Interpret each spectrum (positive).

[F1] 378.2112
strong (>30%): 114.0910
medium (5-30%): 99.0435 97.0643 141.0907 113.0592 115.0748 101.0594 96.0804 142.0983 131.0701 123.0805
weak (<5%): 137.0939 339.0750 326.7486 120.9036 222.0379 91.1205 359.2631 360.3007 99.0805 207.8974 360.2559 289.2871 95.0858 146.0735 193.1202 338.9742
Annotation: Tentative composition C17H32NO8+. Estimated probability 0.64. tR 852 s.
Peak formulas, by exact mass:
- 96.0804 = C6H10N+
- 97.0643 = C6H9O+
- 99.0435 = C5H7O2+
- 101.0594 = C5H9O2+
- 113.0592 = C6H9O2+
- 114.0910 = C6H12NO+
- 115.0748 = C6H11O2+
- 123.0805 = C8H11O+
- 131.0701 = C6H11O3+
- 141.0907 = C8H13O2+

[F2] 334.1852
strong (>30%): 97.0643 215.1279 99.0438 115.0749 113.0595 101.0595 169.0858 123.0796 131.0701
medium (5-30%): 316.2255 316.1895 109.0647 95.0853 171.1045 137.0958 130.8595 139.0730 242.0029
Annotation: Tentative composition C15H28NO7+. This spectrum alone may not be enough to confirm it. Estimated probability 0.81. tR 863 s.
Peak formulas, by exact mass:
- 95.0853 = C7H11+
- 97.0643 = C6H9O+
- 99.0438 = C5H7O2+
- 101.0595 = C5H9O2+
- 109.0647 = C7H9O+
- 113.0595 = C6H9O2+
- 115.0749 = C6H11O2+
- 123.0796 = C8H11O+
- 131.0701 = C6H11O3+
- 137.0958 = C9H13O+ (C6H15NO6 lost)
- 169.0858 = C9H13O3+ (C6H15NO4 lost)
- 171.1045 = C12H13N+•
- 215.1279 = C11H19O4+ (C4H9NO3 lost)

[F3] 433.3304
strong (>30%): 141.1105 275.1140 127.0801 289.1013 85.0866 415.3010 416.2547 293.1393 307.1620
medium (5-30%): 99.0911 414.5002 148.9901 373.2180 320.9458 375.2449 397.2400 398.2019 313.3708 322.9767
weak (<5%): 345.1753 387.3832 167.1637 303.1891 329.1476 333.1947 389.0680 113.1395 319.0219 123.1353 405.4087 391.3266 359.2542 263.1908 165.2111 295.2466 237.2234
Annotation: Tentative composition C27H45O4+. A better scan would help confirm this. Much of the strong signal is not assigned to this ion. tR 858 s.

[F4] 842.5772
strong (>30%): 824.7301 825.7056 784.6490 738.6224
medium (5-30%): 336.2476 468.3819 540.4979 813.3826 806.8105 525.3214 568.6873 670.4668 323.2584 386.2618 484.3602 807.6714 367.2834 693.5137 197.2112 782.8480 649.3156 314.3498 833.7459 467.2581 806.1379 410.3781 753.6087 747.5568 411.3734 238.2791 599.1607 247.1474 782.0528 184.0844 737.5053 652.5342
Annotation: Tentative composition C50H76N5O6+. Another ion of the same compound would help confirm this. tR 879 s.

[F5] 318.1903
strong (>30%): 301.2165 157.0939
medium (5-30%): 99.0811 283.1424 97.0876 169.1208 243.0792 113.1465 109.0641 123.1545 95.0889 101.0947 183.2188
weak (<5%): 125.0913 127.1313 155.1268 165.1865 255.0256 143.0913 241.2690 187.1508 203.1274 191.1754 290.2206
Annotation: The ion is C15H28NO6+. A better scan would help confirm this. Much of the strong signal is not assigned to this ion. tR 858 s.

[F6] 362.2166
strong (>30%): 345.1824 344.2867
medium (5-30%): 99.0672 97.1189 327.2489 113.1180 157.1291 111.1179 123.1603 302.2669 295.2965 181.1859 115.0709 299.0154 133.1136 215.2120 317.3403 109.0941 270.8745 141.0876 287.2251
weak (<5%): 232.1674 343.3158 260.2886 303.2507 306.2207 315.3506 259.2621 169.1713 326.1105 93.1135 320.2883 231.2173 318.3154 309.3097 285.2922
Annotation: The ion is C17H32NO7+. A better scan would help confirm this. Much of the strong signal is not assigned to this ion. tR 854 s.

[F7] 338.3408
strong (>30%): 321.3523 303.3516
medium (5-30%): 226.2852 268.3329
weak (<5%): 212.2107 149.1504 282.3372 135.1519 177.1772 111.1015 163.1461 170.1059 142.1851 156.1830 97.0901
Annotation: The ion is C22H44NO+. A better scan would help confirm this. Much of the strong signal is not assigned to this ion. tR 856 s.

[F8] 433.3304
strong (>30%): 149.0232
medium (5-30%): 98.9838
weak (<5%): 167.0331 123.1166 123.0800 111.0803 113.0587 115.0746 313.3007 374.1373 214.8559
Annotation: Tentative composition C27H45O4+. Estimated probability 0.87. tR 858 s.
Peak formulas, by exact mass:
- 149.0232 = C8H5O3+

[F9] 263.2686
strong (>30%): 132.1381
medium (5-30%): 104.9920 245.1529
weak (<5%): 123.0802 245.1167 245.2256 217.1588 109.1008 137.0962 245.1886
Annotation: Tentative composition C14H35N2O2+. Estimated probability 0.74. tR 859 s.
Peak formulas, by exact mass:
- 132.1381 = C7H18NO+ (C7H17NO lost)

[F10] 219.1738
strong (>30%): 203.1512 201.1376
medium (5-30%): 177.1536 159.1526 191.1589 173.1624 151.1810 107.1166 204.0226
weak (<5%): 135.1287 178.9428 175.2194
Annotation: Tentative composition C15H23O+. A better scan would help confirm this. Much of the strong signal is not assigned to this ion. tR 879 s.

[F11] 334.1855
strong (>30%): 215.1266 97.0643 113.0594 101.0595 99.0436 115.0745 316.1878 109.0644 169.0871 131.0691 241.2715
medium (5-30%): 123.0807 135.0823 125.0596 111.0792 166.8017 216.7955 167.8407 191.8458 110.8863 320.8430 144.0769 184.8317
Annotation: Tentative composition C15H28NO7+. This spectrum alone may not be enough to confirm it. Estimated probability 0.80. tR 876 s.
Peak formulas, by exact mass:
- 97.0643 = C6H9O+
- 99.0436 = C5H7O2+
- 101.0595 = C5H9O2+
- 109.0644 = C7H9O+
- 113.0594 = C6H9O2+
- 115.0745 = C6H11O2+
- 123.0807 = C8H11O+
- 125.0596 = C7H9O2+
- 131.0691 = C6H11O3+
- 215.1266 = C11H19O4+ (C4H9NO3 lost)

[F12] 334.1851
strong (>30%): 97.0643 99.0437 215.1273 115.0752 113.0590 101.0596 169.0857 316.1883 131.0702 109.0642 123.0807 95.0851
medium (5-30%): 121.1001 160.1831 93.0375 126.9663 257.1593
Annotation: Tentative composition C15H28NO7+. This spectrum alone may not be enough to confirm it. Estimated probability 0.80. tR 854 s.
Peak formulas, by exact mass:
- 95.0851 = C7H11+
- 97.0643 = C6H9O+
- 99.0437 = C5H7O2+
- 101.0596 = C5H9O2+
- 109.0642 = C7H9O+
- 113.0590 = C6H9O2+
- 115.0752 = C6H11O2+
- 121.1001 = C9H13+
- 123.0807 = C8H11O+
- 131.0702 = C6H11O3+
- 169.0857 = C9H13O3+ (C6H15NO4 lost)
- 215.1273 = C11H19O4+ (C4H9NO3 lost)

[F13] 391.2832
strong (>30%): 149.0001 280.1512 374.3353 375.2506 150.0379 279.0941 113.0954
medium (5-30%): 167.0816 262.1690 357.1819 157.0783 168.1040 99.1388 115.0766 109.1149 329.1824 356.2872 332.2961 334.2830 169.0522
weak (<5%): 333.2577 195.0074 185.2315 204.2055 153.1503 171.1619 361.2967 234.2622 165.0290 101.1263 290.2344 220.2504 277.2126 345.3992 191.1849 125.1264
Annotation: Tentative composition C24H39O4+. A better scan would help confirm this. Much of the strong signal is not assigned to this ion. tR 860 s.

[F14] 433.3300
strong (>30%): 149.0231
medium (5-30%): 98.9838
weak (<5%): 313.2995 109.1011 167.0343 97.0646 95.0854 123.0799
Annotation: Tentative composition C27H45O4+. Estimated probability 0.87. tR 867 s.
Peak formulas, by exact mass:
- 149.0231 = C8H5O3+

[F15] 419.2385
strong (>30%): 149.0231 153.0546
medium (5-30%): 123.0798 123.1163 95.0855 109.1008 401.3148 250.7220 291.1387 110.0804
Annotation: Tentative composition C22H36NaO6+. A better scan would help confirm this. Estimated probability 0.74. tR 848 s.
Peak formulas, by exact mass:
- 95.0855 = C7H11+
- 109.1008 = C8H13+
- 123.0798 = C8H11O+
- 123.1163 = C9H15+
- 149.0231 = C8H5O3+
- 153.0546 = C8H9O3+

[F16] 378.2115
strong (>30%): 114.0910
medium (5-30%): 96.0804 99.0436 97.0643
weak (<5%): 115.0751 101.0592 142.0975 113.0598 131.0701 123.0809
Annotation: Tentative composition C17H32NO8+. Estimated probability 0.64. tR 861 s.
Peak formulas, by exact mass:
- 96.0804 = C6H10N+
- 97.0643 = C6H9O+
- 99.0436 = C5H7O2+
- 114.0910 = C6H12NO+
- 115.0751 = C6H11O2+

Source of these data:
MS platform: LTQ Velos ETD
Method: LC-MS/MS lipidomics positive mode
Run type: pooled QC
Dataset: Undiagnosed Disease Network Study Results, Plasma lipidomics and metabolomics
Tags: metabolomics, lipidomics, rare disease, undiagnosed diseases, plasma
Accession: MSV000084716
